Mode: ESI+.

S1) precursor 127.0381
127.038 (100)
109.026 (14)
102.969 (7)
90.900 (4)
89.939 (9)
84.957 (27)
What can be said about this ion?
Tentative composition C6H7O3+. This scan alone may not settle the call. Elutes at 10.9 min.

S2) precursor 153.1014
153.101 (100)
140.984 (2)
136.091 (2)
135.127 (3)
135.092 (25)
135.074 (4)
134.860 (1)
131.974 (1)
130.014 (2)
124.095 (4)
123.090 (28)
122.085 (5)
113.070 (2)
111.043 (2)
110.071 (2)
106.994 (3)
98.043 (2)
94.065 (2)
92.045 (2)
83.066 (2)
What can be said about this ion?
C8H13N2O+; most likely C8H12N2O as [M+H]+. No structure assigned. This scan alone may not settle the call. Elutes at 10.8 min.
Peaks:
m/z 153.101 C8H13N2O+ precursor
m/z 135.092 C8H11N2+ (loss of H2O)
m/z 123.090 C7H11N2+ (loss of CH2O)
m/z 113.070 C5H9N2O+ (loss of C3H4)
m/z 94.065 C6H8N+ (loss of C2H5NO)

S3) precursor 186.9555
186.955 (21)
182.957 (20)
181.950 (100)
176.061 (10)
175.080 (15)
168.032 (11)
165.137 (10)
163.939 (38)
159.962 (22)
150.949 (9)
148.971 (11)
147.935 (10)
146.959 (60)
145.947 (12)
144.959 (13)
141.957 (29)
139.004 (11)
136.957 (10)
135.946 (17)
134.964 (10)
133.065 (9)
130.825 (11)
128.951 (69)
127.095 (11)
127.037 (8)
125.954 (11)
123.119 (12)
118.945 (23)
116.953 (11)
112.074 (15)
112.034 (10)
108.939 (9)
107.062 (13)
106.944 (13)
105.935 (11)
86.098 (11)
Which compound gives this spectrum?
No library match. No formula scored well. Elutes at 10.8 min.

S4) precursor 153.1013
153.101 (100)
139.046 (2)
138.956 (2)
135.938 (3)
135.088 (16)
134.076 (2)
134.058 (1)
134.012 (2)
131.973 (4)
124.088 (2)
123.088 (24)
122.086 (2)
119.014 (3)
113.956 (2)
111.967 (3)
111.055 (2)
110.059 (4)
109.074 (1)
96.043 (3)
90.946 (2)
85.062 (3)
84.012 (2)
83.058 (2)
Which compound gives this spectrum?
Ion formula C8H13N2O+; adduct and structure open. This scan alone may not settle the call. Elutes at 10.9 min.

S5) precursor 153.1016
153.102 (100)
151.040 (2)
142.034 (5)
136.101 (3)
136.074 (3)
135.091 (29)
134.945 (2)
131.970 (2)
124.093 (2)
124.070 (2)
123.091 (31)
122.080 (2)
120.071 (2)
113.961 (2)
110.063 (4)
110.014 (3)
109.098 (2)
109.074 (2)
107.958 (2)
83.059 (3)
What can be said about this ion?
C8H13N2O+; most likely C8H12N2O as [M+H]+. No structure assigned. This scan alone may not settle the call. Elutes at 10.9 min.
Peaks:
m/z 153.102 C8H13N2O+ precursor
m/z 136.074 C8H10NO+ (loss of NH3)
m/z 135.091 C8H11N2+ (loss of H2O)
m/z 123.091 C7H11N2+ (loss of CH2O)
m/z 83.059 C4H7N2+ (loss of C4H6O)
Structure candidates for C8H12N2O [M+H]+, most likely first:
30% 2-(3,6-dimethylpyrazin-2-yl)ethanol, Cc1cnc(C)c(CCO)n1
6% 2-(5,6-dimethylpyrazin-2-yl)ethanol, Cc1ncc(CCO)nc1C
5% Cc1cnc(CCO)c(C)n1 (in silico)
59% something else

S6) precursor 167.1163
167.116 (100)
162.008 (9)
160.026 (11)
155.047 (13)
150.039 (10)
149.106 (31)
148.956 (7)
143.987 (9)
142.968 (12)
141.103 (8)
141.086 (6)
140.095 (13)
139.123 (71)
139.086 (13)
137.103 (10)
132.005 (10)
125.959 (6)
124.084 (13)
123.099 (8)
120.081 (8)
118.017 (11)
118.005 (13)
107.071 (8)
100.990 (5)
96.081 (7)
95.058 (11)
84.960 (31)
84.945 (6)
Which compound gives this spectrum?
Tentative composition C9H15N2O+. This scan alone may not settle the call. Elutes at 10.9 min.

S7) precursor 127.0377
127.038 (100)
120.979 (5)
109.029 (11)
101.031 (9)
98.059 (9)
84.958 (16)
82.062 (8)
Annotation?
Ion formula C6H7O3+; adduct and structure open. This scan alone may not settle the call. Elutes at 10.8 min.

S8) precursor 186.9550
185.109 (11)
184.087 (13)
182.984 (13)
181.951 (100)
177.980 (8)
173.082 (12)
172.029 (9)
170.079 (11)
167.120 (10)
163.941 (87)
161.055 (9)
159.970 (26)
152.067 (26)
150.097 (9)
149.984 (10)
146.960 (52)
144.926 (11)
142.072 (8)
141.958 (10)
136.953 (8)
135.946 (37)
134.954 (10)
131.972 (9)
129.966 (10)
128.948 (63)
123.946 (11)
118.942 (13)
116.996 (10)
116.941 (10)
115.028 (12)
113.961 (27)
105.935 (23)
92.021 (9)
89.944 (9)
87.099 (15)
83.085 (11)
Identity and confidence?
Tentative composition C4H5Cl2O4+. This scan alone may not settle the call. Much of the strong signal is not assigned to this ion. Elutes at 10.8 min.

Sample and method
Organism or sample type: Escherichia coli
Instrument: maXis 4G
Preparation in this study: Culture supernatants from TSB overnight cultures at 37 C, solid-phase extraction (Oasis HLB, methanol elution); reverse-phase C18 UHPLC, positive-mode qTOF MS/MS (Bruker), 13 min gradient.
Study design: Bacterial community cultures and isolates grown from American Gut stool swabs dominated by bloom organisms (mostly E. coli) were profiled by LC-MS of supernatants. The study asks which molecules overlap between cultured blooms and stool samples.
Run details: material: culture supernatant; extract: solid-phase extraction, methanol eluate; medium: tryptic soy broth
Project: AMG Bloom Attack
Tags: bacteria, cultures, bloom
Accession: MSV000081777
